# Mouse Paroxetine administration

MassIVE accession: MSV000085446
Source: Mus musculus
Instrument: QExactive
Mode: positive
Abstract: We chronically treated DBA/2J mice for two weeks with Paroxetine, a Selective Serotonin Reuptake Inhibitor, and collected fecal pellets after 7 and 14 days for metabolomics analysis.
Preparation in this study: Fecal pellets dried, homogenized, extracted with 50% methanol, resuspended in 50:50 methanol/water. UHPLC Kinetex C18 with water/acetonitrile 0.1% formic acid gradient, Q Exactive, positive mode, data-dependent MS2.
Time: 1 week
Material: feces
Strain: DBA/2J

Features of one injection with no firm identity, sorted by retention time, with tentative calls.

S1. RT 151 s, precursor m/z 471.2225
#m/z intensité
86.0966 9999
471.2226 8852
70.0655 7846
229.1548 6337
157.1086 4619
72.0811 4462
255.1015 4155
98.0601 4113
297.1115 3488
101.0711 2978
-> Small ions: 101.0711 C4H9N2O+, 86.0966 C5H12N+, 72.0811 C4H10N+, 70.0655 C4H8N+. Commonly read as 86.0966 (leucine or isoleucine immonium), 70.0655 (proline immonium), though other structures fit.

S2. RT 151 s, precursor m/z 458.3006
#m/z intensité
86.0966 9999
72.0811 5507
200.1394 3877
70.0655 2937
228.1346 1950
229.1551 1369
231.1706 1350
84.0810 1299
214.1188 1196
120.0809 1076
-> C21H40N5O6+; most likely C21H39N5O6 as [M+H]+. No structure assigned.
Fragment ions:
231.1706 C11H23N2O3+
229.1551 C11H21N2O3+
228.1346 C10H18N3O3+
214.1188 C9H16N3O3+
200.1394 C9H18N3O2+
86.0966 C5H12N+
84.0810 C5H10N+
72.0811 C4H10N+
70.0655 C4H8N+

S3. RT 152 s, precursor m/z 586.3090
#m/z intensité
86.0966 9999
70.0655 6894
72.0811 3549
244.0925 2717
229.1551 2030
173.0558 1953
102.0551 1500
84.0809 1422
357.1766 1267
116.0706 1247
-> [M+H]+ of C26H43N5O10; a weak lead is CCC(C)C(NC(=O)C(CC(=O)O)NC(=O)C(NC(=O)C1CCCN1C(=O)C(N)CCC(=O)O)C(C)CC)C(=O)O or something close to it. Likely class: Polypeptides. This scan alone may not settle the call.
Fragment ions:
244.0925 C9H14N3O5+
229.1551 C11H21N2O3+
173.0558 C6H9N2O4+
116.0706 C5H10NO2+
102.0551 C4H8NO2+
86.0966 C5H12N+
84.0809 C5H10N+
72.0811 C4H10N+
70.0655 C4H8N+

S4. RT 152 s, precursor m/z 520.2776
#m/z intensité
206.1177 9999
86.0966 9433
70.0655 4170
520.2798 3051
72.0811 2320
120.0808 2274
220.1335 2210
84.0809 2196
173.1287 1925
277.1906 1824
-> Small ions: 86.0966 C5H12N+, 84.0809 C5H10N+, 72.0811 C4H10N+, 70.0655 C4H8N+. Commonly read as 86.0966 (leucine or isoleucine immonium), 84.0809 (lysine or pipecolate immonium), 70.0655 (proline immonium), though other structures fit.

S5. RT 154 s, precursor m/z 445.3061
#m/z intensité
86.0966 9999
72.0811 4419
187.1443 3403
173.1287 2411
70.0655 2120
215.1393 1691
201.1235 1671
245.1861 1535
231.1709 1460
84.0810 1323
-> Small ions: 86.0966 C5H12N+, 84.0810 C5H10N+, 72.0811 C4H10N+, 70.0655 C4H8N+. Commonly read as 86.0966 (leucine or isoleucine immonium), 70.0655 (proline immonium), though other structures fit. Formula candidates: C26H41N2O4+ (score 0.38, explains 93%).

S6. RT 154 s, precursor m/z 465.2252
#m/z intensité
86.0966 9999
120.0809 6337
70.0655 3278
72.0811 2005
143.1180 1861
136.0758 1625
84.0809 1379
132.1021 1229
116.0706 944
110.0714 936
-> Small ions: 116.0706 C5H10NO2+, 86.0966 C5H12N+, 84.0809 C5H10N+, 72.0811 C4H10N+, 70.0655 C4H8N+. Commonly read as 86.0966 (leucine or isoleucine immonium), 70.0655 (proline immonium), though other structures fit.

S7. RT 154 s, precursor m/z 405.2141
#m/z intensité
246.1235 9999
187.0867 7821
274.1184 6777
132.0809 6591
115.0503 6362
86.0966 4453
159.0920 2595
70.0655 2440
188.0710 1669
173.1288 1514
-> [M+H]+ of C20H28N4O5; a weak lead is CCC(C)C(NC(=O)C(Cc1c[nH]c2ccccc12)NC(=O)C(N)CO)C(=O)O or something close to it. Likely class: Carboxylic acids and derivatives.
Fragment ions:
274.1184 C14H16N3O3+
246.1235 C13H16N3O2+
188.0710 C11H10NO2+
187.0867 C11H11N2O+
173.1288 C8H17N2O2+
159.0920 C10H11N2+
132.0809 C9H10N+
115.0503 C4H7N2O2+
86.0966 C5H12N+
70.0655 C4H8N+
Possible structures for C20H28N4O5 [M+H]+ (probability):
0.14 CCC(C)C(NC(=O)C(Cc1c[nH]c2ccccc12)NC(=O)C(N)CO)C(=O)O
0.10 CC(C)CC(NC(=O)C(Cc1c[nH]c2ccccc12)NC(=O)C(N)CO)C(=O)O
0.76 something else

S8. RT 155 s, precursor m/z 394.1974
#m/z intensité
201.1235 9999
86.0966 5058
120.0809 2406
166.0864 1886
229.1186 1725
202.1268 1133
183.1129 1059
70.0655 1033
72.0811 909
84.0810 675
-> [M+H]+ of C19H27N3O6; a weak lead is Asp-Ile-Phe, CCC(C)C(NC(=O)C(N)CC(=O)O)C(=O)NC(Cc1ccccc1)C(=O)O or something close to it. Likely class: Polypeptides.
Fragment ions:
229.1186 C10H17N2O4+
201.1235 C9H17N2O3+
183.1129 C9H15N2O2+
166.0864 C9H12NO2+
86.0966 C5H12N+
84.0810 C5H10N+
72.0811 C4H10N+
70.0655 C4H8N+
Possible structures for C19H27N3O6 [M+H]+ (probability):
0.51 Asp-Ile-Phe, CCC(C)C(NC(=O)C(N)CC(=O)O)C(=O)NC(Cc1ccccc1)C(=O)O
0.07 Asp-Leu-Phe, CC(C)CC(NC(=O)C(N)CC(=O)O)C(=O)NC(Cc1ccccc1)C(=O)O
0.42 something else
